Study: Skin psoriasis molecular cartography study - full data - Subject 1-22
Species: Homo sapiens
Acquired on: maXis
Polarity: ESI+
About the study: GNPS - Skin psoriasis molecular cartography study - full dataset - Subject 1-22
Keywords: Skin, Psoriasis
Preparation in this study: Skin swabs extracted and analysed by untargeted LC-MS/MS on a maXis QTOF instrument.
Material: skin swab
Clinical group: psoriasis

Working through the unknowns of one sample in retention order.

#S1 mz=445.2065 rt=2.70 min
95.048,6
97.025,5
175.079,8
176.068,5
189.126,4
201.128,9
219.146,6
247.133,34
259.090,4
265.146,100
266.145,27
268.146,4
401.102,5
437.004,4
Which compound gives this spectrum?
Composition C21H33O10+; not identified further. This scan alone may not settle the call. Some main peaks are unassigned, so the spectrum may be mixed.

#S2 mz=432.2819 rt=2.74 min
89.062,10
108.056,10
133.086,13 <C6H13O3+>
163.039,8 <C9H7O3+>
177.108,9
222.151,12
233.049,9 <C5H13O10+>
339.103,10
352.126,9
353.225,8
389.375,8
415.254,100 <C18H39O10+ (loss of NH3)>
416.250,15 <C17H38NO10+ (loss of CH4)>
432.281,52
Which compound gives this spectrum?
[M+NH4]+ of C18H38O10, probably Nonaethylene glycol, OCCOCCOCCOCCOCCOCCOCCOCCOCCO. This scan alone may not settle the call.
Structure candidates for C18H38O10 [M+NH4]+, most likely first: Nonaethylene glycol, OCCOCCOCCOCCOCCOCCOCCOCCOCCO 0.77; none of these 0.23

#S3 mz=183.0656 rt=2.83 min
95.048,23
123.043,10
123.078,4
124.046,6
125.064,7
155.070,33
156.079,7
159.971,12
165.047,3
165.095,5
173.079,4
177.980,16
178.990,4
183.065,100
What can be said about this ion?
Composition C9H11O4+; not identified further. This scan alone may not settle the call.

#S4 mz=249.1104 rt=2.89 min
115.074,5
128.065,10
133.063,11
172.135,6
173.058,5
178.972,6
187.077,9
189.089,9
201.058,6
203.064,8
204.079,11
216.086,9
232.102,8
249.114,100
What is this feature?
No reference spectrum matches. Formula: undetermined. Losses from the precursor: C2H4O2 to 189.089.

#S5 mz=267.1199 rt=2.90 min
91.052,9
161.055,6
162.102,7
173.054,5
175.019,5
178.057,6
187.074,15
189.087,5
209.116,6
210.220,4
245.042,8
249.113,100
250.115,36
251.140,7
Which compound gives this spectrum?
Tentative composition C12H20NaO5+.

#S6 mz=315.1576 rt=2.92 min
133.061,9
175.077,11
212.071,9
213.108,10
224.082,10
225.089,20 <C15H13O2+ (loss of C4H10O2)>
233.063,9
233.137,11
256.102,10
269.081,9
279.138,100 <C19H19O2+ (loss of 2 H2O)>
280.148,26 <C19H20O2+•>
297.149,31 <C19H21O3+ (loss of H2O)>
304.938,11
Identity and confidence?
Ion C19H23O4+, likely [M+H]+ of C19H22O4; structure open.

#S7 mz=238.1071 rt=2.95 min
127.078,9
166.086,12 <C9H12NO2+ (loss of C3H4O2)>
179.070,5 <C10H11O3+ (loss of C2H5NO)>
192.017,11
192.102,100 <C11H14NO2+ (loss of CH2O2)>
193.105,11
210.107,9
221.088,6
233.036,16
236.181,14
238.109,28 <C12H16NO4+ precursor>
Identity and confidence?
Tentatively N-lactoyl-phenylalanine, CC(O)C(=O)NC(Cc1ccccc1)C(=O)O (C12H15NO4, [M+H]+). Class: Carboxylic acids and derivatives. This scan alone may not settle the call.
Structure candidates for C12H15NO4 [M+H]+, most likely first: N-lactoyl-phenylalanine, CC(O)C(=O)NC(Cc1ccccc1)C(=O)O 0.57; 3-hydroxypropionyl phenylalanine, O=C(CCO)NC(Cc1ccccc1)C(=O)O 0.06; none of these 0.37

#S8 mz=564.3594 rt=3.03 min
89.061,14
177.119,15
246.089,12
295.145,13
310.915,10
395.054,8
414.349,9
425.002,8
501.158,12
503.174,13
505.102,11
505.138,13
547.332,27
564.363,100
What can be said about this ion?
Tentative composition C24H54NO13+. This scan alone may not settle the call.

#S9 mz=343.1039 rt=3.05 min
181.050,100 <C9H9O4+>
182.056,10
199.066,7
283.137,4
325.093,16 <C15H17O8+ (loss of H2O)>
341.157,4
343.102,21 <C15H19O9+ precursor>
Which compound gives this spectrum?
Composition C15H19O9+; not identified further. This scan alone may not settle the call.
Structure candidates for C15H20O10 [M+H-H2O]+, most likely first: COc1cc(C(=O)OCC2OC(O)C(O)C(O)C2O)cc(OC)c1O 0.27; Benzoic acid + 1O, 2MeO, O-Hex, COc1cc(C(=O)OC2OC(CO)C(O)C(O)C2O)cc(OC)c1O 0.06; none of these 0.67

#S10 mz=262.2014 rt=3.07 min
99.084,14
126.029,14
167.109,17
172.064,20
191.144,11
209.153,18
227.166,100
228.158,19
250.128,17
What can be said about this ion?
Tentative composition C13H28NO4+.

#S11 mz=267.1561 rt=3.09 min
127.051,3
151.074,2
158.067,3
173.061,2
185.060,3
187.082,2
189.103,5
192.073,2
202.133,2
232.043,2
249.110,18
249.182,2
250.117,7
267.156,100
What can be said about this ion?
Tentative composition C13H24NaO4+. This scan alone may not settle the call.

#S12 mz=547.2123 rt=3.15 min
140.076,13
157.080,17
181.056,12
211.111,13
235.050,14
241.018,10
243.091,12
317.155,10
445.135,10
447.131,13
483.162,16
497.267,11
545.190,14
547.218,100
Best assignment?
Tentative composition C26H36NaO11+. Another ion of the same compound would help confirm this.

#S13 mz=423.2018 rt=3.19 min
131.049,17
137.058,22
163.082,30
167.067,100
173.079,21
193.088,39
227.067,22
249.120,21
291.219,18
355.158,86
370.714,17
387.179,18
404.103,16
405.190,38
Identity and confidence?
Tentative composition C22H31O8+. This scan alone may not settle the call. Some main peaks are unassigned, so the spectrum may be mixed.

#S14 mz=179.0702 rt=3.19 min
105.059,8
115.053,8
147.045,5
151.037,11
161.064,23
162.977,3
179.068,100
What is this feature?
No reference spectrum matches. Formula: undetermined. Losses from the precursor: CH4O to 147.045, CH2O2 + H2O to 115.053.

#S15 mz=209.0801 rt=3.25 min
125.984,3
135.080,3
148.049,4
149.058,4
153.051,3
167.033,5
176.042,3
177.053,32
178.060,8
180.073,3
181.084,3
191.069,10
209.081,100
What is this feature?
Composition C11H13O4+; not identified further. This scan alone may not settle the call.
